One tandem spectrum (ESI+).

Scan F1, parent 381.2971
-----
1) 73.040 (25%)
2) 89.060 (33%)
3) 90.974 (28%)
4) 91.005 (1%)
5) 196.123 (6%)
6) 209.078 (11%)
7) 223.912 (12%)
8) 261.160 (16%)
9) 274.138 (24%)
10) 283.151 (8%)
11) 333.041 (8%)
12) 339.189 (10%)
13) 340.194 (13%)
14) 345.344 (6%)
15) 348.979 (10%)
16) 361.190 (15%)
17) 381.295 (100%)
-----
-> By mass alone: 89.060 C4H9O2+, 73.040 C2H5N2O+. Often a marker: 89.060 (polyethylene glycol unit); isomers are possible. Formula: undetermined. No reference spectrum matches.

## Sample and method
Species: Homo sapiens
Instrument: 6545 Q-TOF LC/MS
Study: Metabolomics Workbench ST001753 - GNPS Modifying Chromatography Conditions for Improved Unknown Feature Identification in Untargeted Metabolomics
Tags: GNPS
Accession: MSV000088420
